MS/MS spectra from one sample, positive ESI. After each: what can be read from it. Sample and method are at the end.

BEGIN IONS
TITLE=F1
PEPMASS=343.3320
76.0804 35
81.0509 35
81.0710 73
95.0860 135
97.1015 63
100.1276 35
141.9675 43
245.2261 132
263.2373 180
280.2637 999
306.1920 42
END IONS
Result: Tentative formulas, best first: C20H43N2O2+, score 0.46. Fragments with one fitting formula: 97.1015 C7H13+, 95.0860 C7H11+.

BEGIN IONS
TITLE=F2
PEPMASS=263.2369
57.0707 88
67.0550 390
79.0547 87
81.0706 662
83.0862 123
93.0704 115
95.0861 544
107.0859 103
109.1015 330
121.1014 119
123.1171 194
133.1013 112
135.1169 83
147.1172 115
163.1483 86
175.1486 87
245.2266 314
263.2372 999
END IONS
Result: Ion formula C18H31O+; adduct and structure open. Class: Fatty Acyls. Confidence 1.00.
Peaks: 57.0707 C4H9+; 67.0550 C5H7+; 79.0547 C6H7+; 81.0706 C6H9+; 83.0862 C6H11+; 93.0704 C7H9+; 95.0861 C7H11+; 107.0859 C8H11+; 109.1015 C8H13+; 121.1014 C9H13+; 123.1171 C9H15+; 133.1013 C10H13+; 135.1169 C10H15+; 147.1172 C11H15+; 163.1483 C12H19+; 175.1486 C13H19+; 245.2266 C18H29+; 263.2372 precursor

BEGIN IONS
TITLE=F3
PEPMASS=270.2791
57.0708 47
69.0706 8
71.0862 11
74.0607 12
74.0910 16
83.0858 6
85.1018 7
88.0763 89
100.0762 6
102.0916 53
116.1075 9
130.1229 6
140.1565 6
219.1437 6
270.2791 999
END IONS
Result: [M+H]+ of C17H35NO; a weak lead is Heptadecanamide, CCCCCCCCCCCCCCCCC(N)=O or something close to it. Class: Fatty Acyls. Confidence 0.58.
Peaks: 57.0708 C4H9+; 69.0706 C5H9+; 71.0862 C5H11+; 74.0607 C3H8NO+; 83.0858 C6H11+; 85.1018 C6H13+; 88.0763 C4H10NO+; 100.0762 C5H10NO+; 102.0916 C5H12NO+; 116.1075 C6H14NO+; 130.1229 C7H16NO+; 270.2791 precursor
Ranked candidates for C17H35NO [M+H]+: Heptadecanamide, CCCCCCCCCCCCCCCCC(N)=O (58%); other (42%)

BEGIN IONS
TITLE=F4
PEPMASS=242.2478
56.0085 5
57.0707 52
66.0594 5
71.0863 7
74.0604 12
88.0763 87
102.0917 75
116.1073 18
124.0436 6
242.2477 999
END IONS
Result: [M+H]+ of C15H31NO; a weak lead is Pentadecanamide, CCCCCCCCCCCCCCC(N)=O or something close to it. Class: Fatty Acyls. Confidence 0.52.
Peaks: 57.0707 C4H9+; 71.0863 C5H11+; 74.0604 C3H8NO+; 88.0763 C4H10NO+; 102.0917 C5H12NO+; 116.1073 C6H14NO+; 242.2477 precursor
Ranked candidates for C15H31NO [M+H]+: Pentadecanamide, CCCCCCCCCCCCCCC(N)=O (29%); other (71%)

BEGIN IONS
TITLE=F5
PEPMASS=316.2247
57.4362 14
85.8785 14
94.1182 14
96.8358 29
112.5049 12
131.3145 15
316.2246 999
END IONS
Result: Ion formula C18H31NNaO2+; adduct and structure open. This ion alone may not settle the call.

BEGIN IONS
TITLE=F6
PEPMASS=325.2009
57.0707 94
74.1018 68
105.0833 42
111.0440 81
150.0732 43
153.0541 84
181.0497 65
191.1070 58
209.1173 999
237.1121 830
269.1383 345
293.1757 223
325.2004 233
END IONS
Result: C18H29O5+; most likely C18H28O5 as [M+H]+. No structure assigned. Confidence 0.83.
Peaks: 57.0707 C4H9+; 111.0440 C6H7O2+; 153.0541 C8H9O3+; 181.0497 C9H9O4+; 191.1070 C12H15O2+; 209.1173 C12H17O3+; 237.1121 C13H17O4+; 269.1383 C14H21O5+; 293.1757 C17H25O4+; 325.2004 precursor

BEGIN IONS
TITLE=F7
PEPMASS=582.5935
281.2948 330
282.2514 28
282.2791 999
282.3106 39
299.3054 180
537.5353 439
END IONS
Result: [M+NH4]+ of C36H72N2O2; a weak lead is N-[2-(hexadecanoylamino)ethyl]octadecanamide, CCCCCCCCCCCCCCCCCC(=O)NCCNC(=O)CCCCCCCCCCCCCCC or something close to it. Confidence 0.64.
Peaks: 281.2948 C18H37N2+; 282.2791 C18H36NO+; 299.3054 C18H39N2O+; 537.5353 C34H69N2O2+
Ranked candidates for C36H72N2O2 [M+NH4]+: N-[2-(hexadecanoylamino)ethyl]octadecanamide, CCCCCCCCCCCCCCCCCC(=O)NCCNC(=O)CCCCCCCCCCCCCCC (64%); other (36%)

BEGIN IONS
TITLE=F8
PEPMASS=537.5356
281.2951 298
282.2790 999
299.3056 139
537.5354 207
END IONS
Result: [M+H]+ of C34H68N2O2; probably N-[2-(hexadecanoylamino)ethyl]hexadecanamide, CCCCCCCCCCCCCCCC(=O)NCCNC(=O)CCCCCCCCCCCCCCC or a near isomer. Class: Fatty Acyls. Confidence 0.73.
Peaks: 281.2951 C18H37N2+; 282.2790 C18H36NO+; 299.3056 C18H39N2O+; 537.5354 precursor
Ranked candidates for C34H68N2O2 [M+H]+: N-[2-(hexadecanoylamino)ethyl]hexadecanamide, CCCCCCCCCCCCCCCC(=O)NCCNC(=O)CCCCCCCCCCCCCCC (73%); 2-hexyl-N-[2-(2-hexyldecanoylamino)ethyl]decanamide, CCCCCCCCC(CCCCCC)C(=O)NCCNC(=O)C(CCCCCC)CCCCCCCC (4%); other (23%)

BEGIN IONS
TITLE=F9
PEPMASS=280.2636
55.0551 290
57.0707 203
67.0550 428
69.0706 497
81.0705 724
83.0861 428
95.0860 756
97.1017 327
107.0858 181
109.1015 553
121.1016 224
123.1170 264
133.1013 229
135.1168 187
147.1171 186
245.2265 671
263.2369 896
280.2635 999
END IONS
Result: Tentatively the lipid FA 18:2 amide (C18H33NO, [M+H]+). Confidence 0.66.
Peaks: 55.0551 C4H7+; 57.0707 C4H9+; 67.0550 C5H7+; 69.0706 C5H9+; 81.0705 C6H9+; 83.0861 C6H11+; 95.0860 C7H11+; 97.1017 C7H13+; 107.0858 C8H11+; 109.1015 C8H13+; 121.1016 C9H13+; 123.1170 C9H15+; 133.1013 C10H13+; 135.1168 C10H15+; 147.1171 C11H15+; 245.2265 C18H29+; 263.2369 C18H31O+; 280.2635 precursor

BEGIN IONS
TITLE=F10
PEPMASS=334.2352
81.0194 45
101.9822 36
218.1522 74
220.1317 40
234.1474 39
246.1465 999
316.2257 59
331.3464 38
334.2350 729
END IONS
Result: Ion formula probably C18H33NNaO3+. A better scan would help confirm this. Confidence 0.70.
Peaks: 218.1522 C12H21NNaO+; 246.1465 C13H21NNaO2+; 316.2257 C18H31NNaO2+; 334.2350 precursor

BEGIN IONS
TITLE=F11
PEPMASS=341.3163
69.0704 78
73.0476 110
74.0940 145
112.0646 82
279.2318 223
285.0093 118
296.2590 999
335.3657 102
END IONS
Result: Tentative formulas, best first: C20H41N2O2+, score 0.39. Mass differences fit C2H7N to 296.2590. Fragments with one fitting formula: 69.0704 C5H9+.

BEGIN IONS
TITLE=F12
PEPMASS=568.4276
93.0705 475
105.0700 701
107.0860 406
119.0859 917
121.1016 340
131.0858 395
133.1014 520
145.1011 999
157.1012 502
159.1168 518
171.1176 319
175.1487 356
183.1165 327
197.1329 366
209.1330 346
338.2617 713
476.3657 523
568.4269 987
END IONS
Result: Tentative formulas, best first: C36H59NO2P+, score 0.10. Fragments with one fitting formula: 171.1176 C13H15+, 159.1168 C12H15+, 157.1012 C12H13+, 145.1011 C11H13+, 133.1014 C10H13+, 131.0858 C10H11+, 121.1016 C9H13+, 119.0859 C9H11+, 107.0860 C8H11+, 105.0700 C8H9+, 93.0705 C7H9+.

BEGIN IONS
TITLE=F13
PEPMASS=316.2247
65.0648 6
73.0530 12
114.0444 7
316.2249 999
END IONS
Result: Tentatively the lipid FA 18:3;O amide (C18H31NO2, [M+Na]+). This ion alone may not settle the call. Confidence 0.77.

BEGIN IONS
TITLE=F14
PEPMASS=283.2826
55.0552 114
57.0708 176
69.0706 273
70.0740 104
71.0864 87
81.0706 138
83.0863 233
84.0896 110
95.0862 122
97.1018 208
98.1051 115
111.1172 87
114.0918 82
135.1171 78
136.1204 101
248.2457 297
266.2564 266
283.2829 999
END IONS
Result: Mass differences fit NH3 to 266.2564, H2O + NH3 to 248.2457.

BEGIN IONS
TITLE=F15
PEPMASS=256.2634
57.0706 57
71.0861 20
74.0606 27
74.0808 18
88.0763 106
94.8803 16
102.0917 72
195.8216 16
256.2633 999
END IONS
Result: [M+H]+ of C16H33NO; probably Palmitamide, CCCCCCCCCCCCCCCC(N)=O or a near isomer. Class: Fatty Acyls. Confidence 0.84.
Peaks: 57.0706 C4H9+; 71.0861 C5H11+; 74.0606 C3H8NO+; 88.0763 C4H10NO+; 102.0917 C5H12NO+; 256.2633 precursor
Ranked candidates for C16H33NO [M+H]+: Palmitamide, CCCCCCCCCCCCCCCC(N)=O (84%); other (16%)

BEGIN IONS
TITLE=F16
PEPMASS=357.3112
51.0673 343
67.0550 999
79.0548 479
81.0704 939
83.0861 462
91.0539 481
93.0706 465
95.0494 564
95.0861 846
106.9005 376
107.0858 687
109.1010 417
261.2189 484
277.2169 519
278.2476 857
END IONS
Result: Tentatively the lipid FA 18:1 amide of glycine (C20H37NO3, [M+NH4]+). Confidence 0.56.
Peaks: 67.0550 C5H7+; 79.0548 C6H7+; 81.0704 C6H9+; 83.0861 C6H11+; 91.0539 C7H7+; 93.0706 C7H9+; 95.0494 C6H7O+; 95.0861 C7H11+; 107.0858 C8H11+; 109.1010 C8H13+; 278.2476 C18H32NO+

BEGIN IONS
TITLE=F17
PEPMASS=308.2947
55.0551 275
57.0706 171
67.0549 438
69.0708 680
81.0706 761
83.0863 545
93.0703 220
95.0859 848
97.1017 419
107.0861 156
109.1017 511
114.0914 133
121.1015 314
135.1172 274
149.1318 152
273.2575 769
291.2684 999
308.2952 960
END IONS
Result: Tentatively the lipid FA 20:2 amide (C20H37NO, [M+H]+). Confidence 0.58.
Peaks: 55.0551 C4H7+; 57.0706 C4H9+; 67.0549 C5H7+; 69.0708 C5H9+; 81.0706 C6H9+; 83.0863 C6H11+; 93.0703 C7H9+; 95.0859 C7H11+; 97.1017 C7H13+; 107.0861 C8H11+; 109.1017 C8H13+; 114.0914 C6H12NO+; 121.1015 C9H13+; 135.1172 C10H15+; 149.1318 C11H17+; 273.2575 C20H33+; 291.2684 C20H35O+; 308.2952 precursor

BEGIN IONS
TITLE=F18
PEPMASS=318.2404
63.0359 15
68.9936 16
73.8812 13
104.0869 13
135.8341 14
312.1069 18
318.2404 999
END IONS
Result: Ion formula C18H33NNaO2+; adduct and structure open. This ion alone may not settle the call.

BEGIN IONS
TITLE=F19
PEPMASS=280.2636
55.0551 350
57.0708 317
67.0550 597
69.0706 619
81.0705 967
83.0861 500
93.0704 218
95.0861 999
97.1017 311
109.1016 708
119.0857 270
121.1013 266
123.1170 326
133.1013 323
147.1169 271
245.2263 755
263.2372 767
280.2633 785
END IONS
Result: Tentatively the lipid FA 18:2 amide (C18H33NO, [M+H]+). Confidence 0.66.
Peaks: 55.0551 C4H7+; 57.0708 C4H9+; 67.0550 C5H7+; 69.0706 C5H9+; 81.0705 C6H9+; 83.0861 C6H11+; 93.0704 C7H9+; 95.0861 C7H11+; 97.1017 C7H13+; 109.1016 C8H13+; 119.0857 C9H11+; 121.1013 C9H13+; 123.1170 C9H15+; 133.1013 C10H13+; 147.1169 C11H15+; 245.2263 C18H29+; 263.2372 C18H31O+; 280.2633 precursor

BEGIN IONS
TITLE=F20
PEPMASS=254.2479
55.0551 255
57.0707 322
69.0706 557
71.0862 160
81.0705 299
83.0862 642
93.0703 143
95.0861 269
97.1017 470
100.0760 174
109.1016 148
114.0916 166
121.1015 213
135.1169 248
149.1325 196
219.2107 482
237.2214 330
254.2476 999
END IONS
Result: C16H32NO+; most likely C16H31NO as [M+H]+. No structure assigned. Confidence 0.75.
Peaks: 55.0551 C4H7+; 57.0707 C4H9+; 69.0706 C5H9+; 71.0862 C5H11+; 81.0705 C6H9+; 83.0862 C6H11+; 93.0703 C7H9+; 95.0861 C7H11+; 97.1017 C7H13+; 100.0760 C5H10NO+; 109.1016 C8H13+; 114.0916 C6H12NO+; 121.1015 C9H13+; 135.1169 C10H15+; 219.2107 C16H27+; 237.2214 C16H29O+; 254.2476 precursor
